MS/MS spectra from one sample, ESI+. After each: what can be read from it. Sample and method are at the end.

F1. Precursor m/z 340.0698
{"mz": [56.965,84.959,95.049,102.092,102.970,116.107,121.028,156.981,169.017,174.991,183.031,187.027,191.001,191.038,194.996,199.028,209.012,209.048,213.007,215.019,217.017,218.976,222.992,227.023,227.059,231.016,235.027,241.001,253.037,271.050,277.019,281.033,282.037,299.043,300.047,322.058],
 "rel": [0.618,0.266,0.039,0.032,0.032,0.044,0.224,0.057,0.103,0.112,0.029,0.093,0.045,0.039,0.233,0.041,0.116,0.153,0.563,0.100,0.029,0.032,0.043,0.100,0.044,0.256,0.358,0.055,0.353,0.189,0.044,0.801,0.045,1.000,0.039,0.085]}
Reads as calcium adduct ion (CaC13H18NO7+). RT 119 s.

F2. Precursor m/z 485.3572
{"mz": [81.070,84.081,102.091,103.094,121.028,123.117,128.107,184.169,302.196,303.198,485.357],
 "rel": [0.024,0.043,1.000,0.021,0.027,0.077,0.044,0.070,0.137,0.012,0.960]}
Likely CC1(C)CC(OC(=O)CCC(=O)OC2CC(C)(C)N(CCO)C(C)(C)C2)CC(C)(C)N1CCO (C26H48N2O6, [M+H]+). Class: Piperidines. RT 117 s.
Structure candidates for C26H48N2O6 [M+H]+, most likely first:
CC1(C)CC(OC(=O)CCC(=O)OC2CC(C)(C)N(CCO)C(C)(C)C2)CC(C)(C)N1CCO (72%)
CCON1C(C)(C)CC(OC(=O)CCC(=O)OC2CC(C)(C)N(OCC)C(C)(C)C2)CC1(C)C (4%)
not listed (24%)
Annotated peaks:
84.081 = C5H10N+ tetrahydropyridinium (piperidine type)
102.091 = C5H12NO+
123.117 = C9H15+
128.107 = C7H14NO+
184.169 = C11H22NO+ (*C1CC(C)(C)N(CCO)C(C)(C)C1)
302.196 = C15H28NO5+ (*OC(=O)CCC(=O)OC1CC(C)(C)N(CCO)C(C)(C)C1)
485.357 = C26H49N2O6+ (precursor)

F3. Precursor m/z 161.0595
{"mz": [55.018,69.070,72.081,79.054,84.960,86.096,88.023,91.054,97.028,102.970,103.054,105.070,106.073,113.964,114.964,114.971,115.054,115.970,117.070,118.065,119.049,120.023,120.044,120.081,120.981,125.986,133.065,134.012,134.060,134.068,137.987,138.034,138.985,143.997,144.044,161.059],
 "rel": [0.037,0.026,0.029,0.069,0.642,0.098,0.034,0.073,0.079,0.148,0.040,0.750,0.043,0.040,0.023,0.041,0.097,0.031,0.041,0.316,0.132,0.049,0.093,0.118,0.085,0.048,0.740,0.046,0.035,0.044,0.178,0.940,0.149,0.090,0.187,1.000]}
Losses from the precursor: CO to 133.065, C2H2O to 119.049, CH2O2 to 115.054. Small ions: 115.054 C9H7+, 105.070 C8H9+, 91.054 C7H7+, 86.096 C5H12N+, 79.054 C6H7+. RT 118 s.

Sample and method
Species: Alternaria
Acquired on: Q Exactive
Preparation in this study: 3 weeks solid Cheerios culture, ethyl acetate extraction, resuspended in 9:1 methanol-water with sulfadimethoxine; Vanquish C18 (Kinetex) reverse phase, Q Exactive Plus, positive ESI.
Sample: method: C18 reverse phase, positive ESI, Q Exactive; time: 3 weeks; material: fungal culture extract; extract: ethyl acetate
Title: Chemical and Genetic Fungal Diversity
Accession: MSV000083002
